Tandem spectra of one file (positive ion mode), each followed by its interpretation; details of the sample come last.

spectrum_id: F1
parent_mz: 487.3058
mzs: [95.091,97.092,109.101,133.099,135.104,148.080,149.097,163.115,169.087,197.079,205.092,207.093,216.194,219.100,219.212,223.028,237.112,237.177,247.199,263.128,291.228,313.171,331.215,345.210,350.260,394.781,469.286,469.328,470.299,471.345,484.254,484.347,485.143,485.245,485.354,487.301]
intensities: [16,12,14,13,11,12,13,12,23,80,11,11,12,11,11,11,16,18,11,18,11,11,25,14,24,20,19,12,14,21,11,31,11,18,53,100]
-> Tentative composition C29H43O6+. This scan alone may not settle the call. Retention 9.6 min.

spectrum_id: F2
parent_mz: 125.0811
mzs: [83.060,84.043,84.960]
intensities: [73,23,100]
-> Composition C5H9N4+; not identified further. This scan alone may not settle the call. Retention 9.3 min.

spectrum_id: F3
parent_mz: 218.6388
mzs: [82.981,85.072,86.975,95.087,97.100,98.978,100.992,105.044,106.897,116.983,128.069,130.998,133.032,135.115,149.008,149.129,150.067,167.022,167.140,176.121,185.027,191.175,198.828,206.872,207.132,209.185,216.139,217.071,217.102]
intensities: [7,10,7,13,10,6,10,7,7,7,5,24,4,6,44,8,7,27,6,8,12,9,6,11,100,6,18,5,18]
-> Unknown. Retention 9.7 min.

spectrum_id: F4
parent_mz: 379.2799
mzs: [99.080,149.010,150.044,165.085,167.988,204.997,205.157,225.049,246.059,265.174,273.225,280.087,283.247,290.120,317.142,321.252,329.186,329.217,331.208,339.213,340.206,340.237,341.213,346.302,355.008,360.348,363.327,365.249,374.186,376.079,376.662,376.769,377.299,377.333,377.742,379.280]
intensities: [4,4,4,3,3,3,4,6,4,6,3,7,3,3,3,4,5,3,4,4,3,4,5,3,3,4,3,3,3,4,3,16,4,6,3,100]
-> Composition C21H40NaO4+; not identified further. Another ion of the same compound would help confirm this. Retention 9.6 min.

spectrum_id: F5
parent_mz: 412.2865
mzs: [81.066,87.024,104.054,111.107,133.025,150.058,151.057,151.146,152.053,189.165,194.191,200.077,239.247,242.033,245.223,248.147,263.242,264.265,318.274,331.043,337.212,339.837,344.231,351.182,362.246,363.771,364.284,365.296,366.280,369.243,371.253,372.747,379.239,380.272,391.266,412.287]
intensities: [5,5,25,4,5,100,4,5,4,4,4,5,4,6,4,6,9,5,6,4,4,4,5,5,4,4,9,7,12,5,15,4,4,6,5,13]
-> A weak lead: FA 18:2 amide of methionine, C23H41NO3S, [M+H]+. (p = 0.58). Retention 9.4 min.
Peak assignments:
- 104.054 = C4H10NS+
- 150.058 = C5H12NO2S+
- 151.057 = C9H11S+
- 194.191 = C13H24N+
- 364.284 = C22H38NO3+ loss of CH4S
- 366.280 = C22H40NOS+ loss of CH2O2
- 369.243 = C21H37O3S+ loss of C2H5N
- 412.287 = C23H42NO3S+ precursor

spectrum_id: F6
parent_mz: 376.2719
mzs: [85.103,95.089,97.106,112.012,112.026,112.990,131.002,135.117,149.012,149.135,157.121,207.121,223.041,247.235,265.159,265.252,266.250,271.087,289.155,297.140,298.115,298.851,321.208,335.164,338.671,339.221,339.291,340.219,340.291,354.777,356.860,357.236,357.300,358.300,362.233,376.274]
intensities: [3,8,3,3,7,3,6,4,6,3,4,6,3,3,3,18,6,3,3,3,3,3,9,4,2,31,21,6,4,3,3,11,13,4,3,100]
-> By mass alone: 135.117 C10H15+, 85.103 C6H13+. Retention 9.8 min.

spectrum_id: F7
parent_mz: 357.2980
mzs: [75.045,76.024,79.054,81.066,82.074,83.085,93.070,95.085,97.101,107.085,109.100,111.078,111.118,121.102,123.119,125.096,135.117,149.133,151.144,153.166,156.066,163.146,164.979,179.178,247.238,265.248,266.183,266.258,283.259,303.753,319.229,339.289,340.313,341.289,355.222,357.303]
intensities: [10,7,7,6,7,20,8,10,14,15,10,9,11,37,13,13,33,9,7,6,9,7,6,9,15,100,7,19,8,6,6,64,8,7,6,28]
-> Composition C21H41O4+; not identified further. Likely class: Glycerolipids. (p = 1.00). Retention 9.6 min.
Peak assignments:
- 75.045 = C3H7O2+
- 79.054 = C6H7+
- 83.085 = C6H11+
- 93.070 = C7H9+
- 95.085 = C7H11+
- 97.101 = C7H13+
- 107.085 = C8H11+
- 109.100 = C8H13+
- 111.118 = C8H15+
- 121.102 = C9H13+
- 125.096 = C8H13O+
- 135.117 = C10H15+
- 149.133 = C11H17+
- 179.178 = C13H23+
- 339.289 = C21H39O3+ loss of H2O
- 357.303 = C21H41O4+ precursor

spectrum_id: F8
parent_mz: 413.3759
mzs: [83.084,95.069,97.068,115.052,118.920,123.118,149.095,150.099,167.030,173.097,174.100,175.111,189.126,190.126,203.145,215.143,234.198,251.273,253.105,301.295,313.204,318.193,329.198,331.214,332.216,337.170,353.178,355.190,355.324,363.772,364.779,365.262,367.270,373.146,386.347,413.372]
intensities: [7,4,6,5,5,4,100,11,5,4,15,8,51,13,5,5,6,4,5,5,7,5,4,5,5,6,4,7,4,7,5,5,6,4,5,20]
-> Tentative composition C29H49O+. Another ion of the same compound would help confirm this. (p = 0.66). Retention 9.6 min.
Peak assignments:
- 83.084 = C6H11+
- 123.118 = C9H15+
- 149.095 = C10H13O+
- 173.097 = C12H13O+
- 175.111 = C12H15O+
- 189.126 = C13H17O+
- 215.143 = C15H19O+
- 251.273 = C18H35+

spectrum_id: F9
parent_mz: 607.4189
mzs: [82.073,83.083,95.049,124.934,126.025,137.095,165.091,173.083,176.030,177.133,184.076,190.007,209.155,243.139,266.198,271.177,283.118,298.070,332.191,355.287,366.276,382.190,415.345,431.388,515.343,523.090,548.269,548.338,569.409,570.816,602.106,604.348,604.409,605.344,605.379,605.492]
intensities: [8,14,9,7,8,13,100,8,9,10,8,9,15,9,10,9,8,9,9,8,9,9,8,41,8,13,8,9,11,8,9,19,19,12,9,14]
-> Tentative composition C35H59O8+. (p = 0.83). Retention 9.3 min.
Peak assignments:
- 95.049 = C6H7O+
- 137.095 = C9H13O+
- 165.091 = C10H13O2+
- 209.155 = C13H21O2+
- 243.139 = C16H19O2+
- 283.118 = C14H19O6+
- 355.287 = C21H39O4+
- 415.345 = C24H47O5+
- 431.388 = C29H51O2+
- 569.409 = C32H57O8+ loss of C3H2

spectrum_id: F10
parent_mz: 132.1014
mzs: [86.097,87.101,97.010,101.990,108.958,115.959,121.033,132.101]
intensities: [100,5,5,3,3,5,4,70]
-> Tentatively Leucine, CC(C)CC(N)C(=O)O or a related isomer (C6H13NO2, [M+H]+). Likely class: Carboxylic acids and derivatives. (p = 0.52). Retention 9.4 min.
Structure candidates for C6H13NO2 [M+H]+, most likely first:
- Leucine, CC(C)CC(N)C(=O)O: 0.52
- Isoleucine, CCC(C)C(N)C(=O)O: 0.07
- something else: 0.41
Peak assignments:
- 86.097 = C5H12N+ loss of CH2O2
- 132.101 = C6H14NO2+ precursor

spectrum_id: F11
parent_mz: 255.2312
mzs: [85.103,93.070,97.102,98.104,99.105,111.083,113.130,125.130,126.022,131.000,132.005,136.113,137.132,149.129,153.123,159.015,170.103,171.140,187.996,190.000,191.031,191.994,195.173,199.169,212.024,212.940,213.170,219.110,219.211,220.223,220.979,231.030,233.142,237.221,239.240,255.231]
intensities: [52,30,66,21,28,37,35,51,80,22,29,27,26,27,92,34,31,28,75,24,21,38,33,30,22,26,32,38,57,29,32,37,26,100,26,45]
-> Tentative composition C16H31O2+. Much of the strong signal is not assigned to this ion. Retention 9.5 min.

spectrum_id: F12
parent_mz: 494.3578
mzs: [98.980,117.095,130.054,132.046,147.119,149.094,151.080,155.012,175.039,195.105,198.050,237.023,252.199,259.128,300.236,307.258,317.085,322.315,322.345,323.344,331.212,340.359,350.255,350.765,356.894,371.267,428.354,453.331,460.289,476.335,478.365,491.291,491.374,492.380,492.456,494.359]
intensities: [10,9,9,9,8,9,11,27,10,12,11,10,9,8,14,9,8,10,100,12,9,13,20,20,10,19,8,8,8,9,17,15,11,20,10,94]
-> Composition C25H53NO6P+; not identified further. This scan alone may not settle the call. Retention 9.6 min.

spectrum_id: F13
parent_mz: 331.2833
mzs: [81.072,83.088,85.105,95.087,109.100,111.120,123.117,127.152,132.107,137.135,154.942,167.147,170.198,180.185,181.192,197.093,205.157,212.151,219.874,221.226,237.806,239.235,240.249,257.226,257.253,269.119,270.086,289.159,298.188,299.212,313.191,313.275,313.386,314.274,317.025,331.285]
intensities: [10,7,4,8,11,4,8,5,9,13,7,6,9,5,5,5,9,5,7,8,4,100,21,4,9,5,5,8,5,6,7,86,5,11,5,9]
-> Likely formula C19H38O4 ([M+H]+, ion C19H39O4+). (p = 0.87). Retention 9.4 min.
Peak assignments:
- 95.087 = C7H11+
- 109.100 = C8H13+
- 123.117 = C9H15+
- 221.226 = C16H29+
- 239.235 = C16H31O+ loss of C3H8O3
- 313.275 = C19H37O3+ loss of H2O
- 331.285 = C19H39O4+ precursor

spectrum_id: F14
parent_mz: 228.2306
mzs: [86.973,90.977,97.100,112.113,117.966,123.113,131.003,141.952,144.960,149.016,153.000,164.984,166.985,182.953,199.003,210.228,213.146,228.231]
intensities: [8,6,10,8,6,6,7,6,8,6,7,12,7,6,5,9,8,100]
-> Tentative composition C14H30NO+. This scan alone may not settle the call. Retention 9.6 min.

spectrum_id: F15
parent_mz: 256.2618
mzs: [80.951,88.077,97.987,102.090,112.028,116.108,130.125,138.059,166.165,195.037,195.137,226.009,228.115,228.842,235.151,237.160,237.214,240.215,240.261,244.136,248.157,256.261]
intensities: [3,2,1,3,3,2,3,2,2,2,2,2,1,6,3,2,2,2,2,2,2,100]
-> Tentative composition C16H34NO+. This scan alone may not settle the call. Retention 9.3 min.

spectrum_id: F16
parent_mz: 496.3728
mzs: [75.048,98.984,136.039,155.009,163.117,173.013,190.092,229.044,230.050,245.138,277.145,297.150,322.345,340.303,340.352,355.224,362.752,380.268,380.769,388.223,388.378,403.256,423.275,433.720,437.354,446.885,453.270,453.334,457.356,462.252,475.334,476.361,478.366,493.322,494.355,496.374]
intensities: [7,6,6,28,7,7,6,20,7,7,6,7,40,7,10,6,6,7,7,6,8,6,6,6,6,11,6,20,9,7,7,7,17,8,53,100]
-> Tentative composition C25H55NO6P+. This scan alone may not settle the call. Retention 9.5 min.

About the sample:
Sample origin: Mus musculus
Acquired on: maXis
Preparation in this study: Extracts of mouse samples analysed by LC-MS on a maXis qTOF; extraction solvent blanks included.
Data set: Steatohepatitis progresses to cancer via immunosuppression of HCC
